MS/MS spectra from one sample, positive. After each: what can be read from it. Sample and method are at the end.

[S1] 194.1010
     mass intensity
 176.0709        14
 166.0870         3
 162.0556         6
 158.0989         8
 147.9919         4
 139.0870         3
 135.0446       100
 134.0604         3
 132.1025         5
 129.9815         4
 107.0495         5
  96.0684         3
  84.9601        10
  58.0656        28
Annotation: Fragments with one fitting formula: 132.1025 C6H14NO2+, 58.0656 C3H8N+. Formula: undetermined. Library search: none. RT = 6.5 min

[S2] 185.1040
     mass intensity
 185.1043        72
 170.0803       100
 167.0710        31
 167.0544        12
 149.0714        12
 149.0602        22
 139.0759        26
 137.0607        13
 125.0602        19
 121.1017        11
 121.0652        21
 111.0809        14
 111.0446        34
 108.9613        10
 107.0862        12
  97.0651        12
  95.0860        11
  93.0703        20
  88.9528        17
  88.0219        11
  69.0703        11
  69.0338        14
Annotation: Ion C7H13N4O2+, likely [M+H]+ of C7H12N4O2; structure open. RT = 6.6 min

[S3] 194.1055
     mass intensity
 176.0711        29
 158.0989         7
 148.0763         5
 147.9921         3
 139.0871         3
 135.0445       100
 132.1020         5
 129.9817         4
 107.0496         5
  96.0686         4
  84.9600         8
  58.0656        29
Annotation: Fragments with one fitting formula: 58.0656 C3H8N+. Formula: undetermined. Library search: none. RT = 6.7 min

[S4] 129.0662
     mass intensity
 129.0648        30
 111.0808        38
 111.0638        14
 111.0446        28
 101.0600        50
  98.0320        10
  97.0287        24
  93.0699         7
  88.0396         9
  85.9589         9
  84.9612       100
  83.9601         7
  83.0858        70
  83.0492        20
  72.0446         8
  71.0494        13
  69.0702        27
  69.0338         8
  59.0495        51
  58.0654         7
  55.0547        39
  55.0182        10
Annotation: Composition C5H9N2O2+; not identified further. RT = 6.8 min

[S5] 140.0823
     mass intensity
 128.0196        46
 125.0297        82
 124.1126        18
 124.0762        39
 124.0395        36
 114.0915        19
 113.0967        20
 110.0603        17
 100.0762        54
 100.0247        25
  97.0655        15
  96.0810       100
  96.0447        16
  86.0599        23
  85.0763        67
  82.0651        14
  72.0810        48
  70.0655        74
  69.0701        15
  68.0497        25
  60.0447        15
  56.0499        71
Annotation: Composition C6H10N3O+; not identified further. RT = 6.8 min

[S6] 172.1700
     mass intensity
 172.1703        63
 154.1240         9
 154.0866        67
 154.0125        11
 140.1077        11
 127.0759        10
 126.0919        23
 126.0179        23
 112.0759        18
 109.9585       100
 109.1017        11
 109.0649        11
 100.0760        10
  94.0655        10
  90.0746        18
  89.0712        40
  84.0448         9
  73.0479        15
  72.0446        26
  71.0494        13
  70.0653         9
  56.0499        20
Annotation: Best ion formula, uncertain: C10H22NO+. RT = 6.8 min

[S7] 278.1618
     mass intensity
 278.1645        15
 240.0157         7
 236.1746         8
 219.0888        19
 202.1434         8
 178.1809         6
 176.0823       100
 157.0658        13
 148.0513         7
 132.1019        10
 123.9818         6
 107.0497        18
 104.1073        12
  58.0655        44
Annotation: Losses from the precursor: C3H9N to 219.0888. Fragments with one fitting formula: 132.1019 C6H14NO2+, 104.1073 C5H14NO+, 58.0655 C3H8N+. Formula: undetermined. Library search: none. RT = 6.8 min

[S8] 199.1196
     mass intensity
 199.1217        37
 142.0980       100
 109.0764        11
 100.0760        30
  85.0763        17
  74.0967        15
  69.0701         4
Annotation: [M+H]+ of C8H14N4O2; best candidate, uncertain: Mebicar, CN1C(=O)N(C)C2C1N(C)C(=O)N2C. Class: Azolidines. RT = 6.8 min.
Chance of each structure for C8H14N4O2 [M+H]+: Mebicar, CN1C(=O)N(C)C2C1N(C)C(=O)N2C (69%) | other (31%)
Fragment ions: 199.1217: C8H15N4O2+ (precursor) | 142.0980: C6H12N3O+ (C2H3NO lost) | 109.0764: C6H9N2+ (C2H6N2O2 lost) | 100.0760: C5H10NO+ (C3H5N3O lost) | 85.0763: C4H9N2+ | 74.0967: C4H12N+

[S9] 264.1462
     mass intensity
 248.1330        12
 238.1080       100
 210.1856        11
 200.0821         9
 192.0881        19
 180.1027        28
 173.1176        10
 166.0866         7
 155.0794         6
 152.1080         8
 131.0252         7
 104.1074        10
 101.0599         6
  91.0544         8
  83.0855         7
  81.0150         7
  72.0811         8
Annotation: Fragments with one fitting formula: 173.1176 C9H17O3+, 104.1074 C5H14NO+, 101.0599 C5H9O2+, 91.0544 C7H7+, 83.0855 C6H11+, 72.0811 C4H10N+. Formula: undetermined. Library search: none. RT = 6.8 min

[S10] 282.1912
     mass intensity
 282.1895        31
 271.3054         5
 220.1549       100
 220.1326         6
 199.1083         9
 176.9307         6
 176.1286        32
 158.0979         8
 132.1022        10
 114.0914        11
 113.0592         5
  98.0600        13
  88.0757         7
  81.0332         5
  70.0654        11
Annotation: [M+H]+ of C12H27NO6; best candidate, uncertain: 2-[2-[bis[2-(2-hydroxyethoxy)ethyl]amino]ethoxy]ethanol, OCCOCCN(CCOCCO)CCOCCO. RT = 6.8 min.
Chance of each structure for C12H27NO6 [M+H]+: 2-[2-[bis[2-(2-hydroxyethoxy)ethyl]amino]ethoxy]ethanol, OCCOCCN(CCOCCO)CCOCCO (59%) | 1-[1-[bis[1-(1-hydroxyethoxy)ethyl]amino]ethoxy]ethanol, CC(O)OC(C)N(C(C)OC(C)O)C(C)OC(C)O (6%) | other (35%)
Fragment ions: 282.1895: C12H28NO6+ (precursor) | 220.1549: C10H22NO4+ (C2H6O2 lost) | 176.1286: C8H18NO3+ | 132.1022: C6H14NO2+ | 114.0914: C6H12NO+ | 113.0592: C6H9O2+ | 98.0600: C5H8NO+ | 88.0757: C4H10NO+ | 81.0332: C5H5O+ | 70.0654: C4H8N+

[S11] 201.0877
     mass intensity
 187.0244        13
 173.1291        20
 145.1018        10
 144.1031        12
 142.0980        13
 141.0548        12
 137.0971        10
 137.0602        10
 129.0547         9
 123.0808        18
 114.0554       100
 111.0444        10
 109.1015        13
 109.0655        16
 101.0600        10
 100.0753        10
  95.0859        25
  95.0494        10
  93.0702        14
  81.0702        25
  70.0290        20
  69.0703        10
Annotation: Composition C8H13N2O4+; not identified further. This scan alone may not settle the call. RT = 6.8 min.
Fragment ions: 141.0548: C7H9O3+ (CH4N2O lost) | 129.0547: C6H9O3+ (C2H4N2O lost) | 114.0554: C5H8NO2+ (C3H5NO2 lost) | 111.0444: C6H7O2+ (C2H6N2O2 lost) | 109.0655: C7H9O+ (CH4N2O3 lost) | 101.0600: C5H9O2+ | 100.0753: C5H10NO+ | 95.0859: C7H11+ | 95.0494: C6H7O+ | 93.0702: C7H9+ | 81.0702: C6H9+ | 70.0290: C3H4NO+ | 69.0703: C5H9+

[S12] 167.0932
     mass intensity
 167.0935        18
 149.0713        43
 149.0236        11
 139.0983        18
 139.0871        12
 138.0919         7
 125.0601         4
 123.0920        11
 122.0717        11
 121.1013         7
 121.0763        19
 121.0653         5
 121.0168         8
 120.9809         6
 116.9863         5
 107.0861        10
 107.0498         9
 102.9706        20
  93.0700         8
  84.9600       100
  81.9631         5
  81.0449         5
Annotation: Best ion formula, uncertain: C7H11N4O+. RT = 6.9 min

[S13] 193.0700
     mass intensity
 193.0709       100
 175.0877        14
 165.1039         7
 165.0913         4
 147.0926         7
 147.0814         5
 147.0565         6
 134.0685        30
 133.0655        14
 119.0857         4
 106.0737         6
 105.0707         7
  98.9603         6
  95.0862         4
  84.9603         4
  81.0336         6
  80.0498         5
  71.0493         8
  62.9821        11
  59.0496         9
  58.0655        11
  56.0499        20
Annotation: Fragments with one fitting formula: 119.0857 C9H11+, 95.0862 C7H11+, 81.0336 C5H5O+, 71.0493 C4H7O+, 59.0496 C3H7O+, 58.0655 C3H8N+, 56.0499 C3H6N+. Formula: undetermined. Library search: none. RT = 7.0 min

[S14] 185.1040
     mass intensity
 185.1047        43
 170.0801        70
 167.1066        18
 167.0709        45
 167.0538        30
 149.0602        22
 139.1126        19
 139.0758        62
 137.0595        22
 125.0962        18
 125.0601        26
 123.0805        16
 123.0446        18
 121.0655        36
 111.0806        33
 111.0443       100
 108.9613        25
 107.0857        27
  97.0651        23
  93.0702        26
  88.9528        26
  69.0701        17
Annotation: Ion C7H13N4O2+, likely [M+H]+ of C7H12N4O2; structure open. RT = 7.0 min

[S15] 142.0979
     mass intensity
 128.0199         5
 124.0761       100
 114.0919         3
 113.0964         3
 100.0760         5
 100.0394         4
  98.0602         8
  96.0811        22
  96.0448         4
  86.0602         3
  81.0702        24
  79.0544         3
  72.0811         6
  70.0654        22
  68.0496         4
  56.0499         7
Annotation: Composition C6H12N3O+; not identified further. May be an in-source fragment. RT = 7.0 min

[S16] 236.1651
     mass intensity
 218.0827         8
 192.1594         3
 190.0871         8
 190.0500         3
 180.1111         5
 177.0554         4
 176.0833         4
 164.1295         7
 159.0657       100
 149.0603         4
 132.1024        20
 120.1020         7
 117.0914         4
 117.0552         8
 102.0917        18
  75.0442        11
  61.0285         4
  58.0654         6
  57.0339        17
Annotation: Composition C14H22NO2+; not identified further. This scan alone may not settle the call. RT = 7.1 min

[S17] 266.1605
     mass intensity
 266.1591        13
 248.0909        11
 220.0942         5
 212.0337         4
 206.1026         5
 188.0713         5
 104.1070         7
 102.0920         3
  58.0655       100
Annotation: Best ion formula, uncertain: C11H24NO6+. RT = 7.1 min.
Fragment ions: 266.1591: C11H24NO6+ (precursor) | 206.1026: C8H16NO5+ (C3H8O lost) | 104.1070: C5H14NO+ | 58.0655: C3H8N+

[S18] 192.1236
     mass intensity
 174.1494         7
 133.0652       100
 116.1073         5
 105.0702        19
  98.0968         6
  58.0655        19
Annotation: Best ion formula, uncertain: C8H18NO4+. The call may need more than this one scan. RT = 7.1 min

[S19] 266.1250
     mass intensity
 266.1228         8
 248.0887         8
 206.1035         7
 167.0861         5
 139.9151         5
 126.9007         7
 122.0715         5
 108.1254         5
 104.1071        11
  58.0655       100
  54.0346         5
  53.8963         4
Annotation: Fragments with one fitting formula: 122.0715 C6H8N3+, 104.1071 C5H14NO+, 58.0655 C3H8N+. Formula: undetermined. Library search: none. RT = 7.1 min

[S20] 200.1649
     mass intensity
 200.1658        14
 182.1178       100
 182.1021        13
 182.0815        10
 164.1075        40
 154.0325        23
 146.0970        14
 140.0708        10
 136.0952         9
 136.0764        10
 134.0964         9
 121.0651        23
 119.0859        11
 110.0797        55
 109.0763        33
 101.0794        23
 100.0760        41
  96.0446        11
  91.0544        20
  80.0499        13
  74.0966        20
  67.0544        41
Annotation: Best ion formula, uncertain: C11H22NO2+. RT = 7.1 min

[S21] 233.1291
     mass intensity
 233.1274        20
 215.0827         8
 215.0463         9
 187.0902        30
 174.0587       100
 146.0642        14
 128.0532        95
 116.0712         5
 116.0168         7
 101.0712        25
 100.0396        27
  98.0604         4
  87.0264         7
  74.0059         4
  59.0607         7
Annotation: Fragments with one fitting formula: 101.0712 C4H9N2O+, 100.0396 C4H6NO2+, 59.0607 C2H7N2+. Formula: undetermined. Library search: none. RT = 7.1 min

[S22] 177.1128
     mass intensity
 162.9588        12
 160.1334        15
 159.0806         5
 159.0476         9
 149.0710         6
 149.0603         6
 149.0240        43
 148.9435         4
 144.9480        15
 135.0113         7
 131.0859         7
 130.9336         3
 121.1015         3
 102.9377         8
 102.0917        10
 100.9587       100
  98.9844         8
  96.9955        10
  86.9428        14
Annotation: Fragments with one fitting formula: 102.0917 C5H12NO+. Formula: undetermined. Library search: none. RT = 7.1 min

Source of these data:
Instrument: Q Exactive
Preparation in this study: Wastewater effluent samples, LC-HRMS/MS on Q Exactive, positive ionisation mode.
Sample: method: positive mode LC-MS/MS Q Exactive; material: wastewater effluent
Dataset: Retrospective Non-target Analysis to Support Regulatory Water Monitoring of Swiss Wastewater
Keywords: wastewater, wastewater effluent
Repository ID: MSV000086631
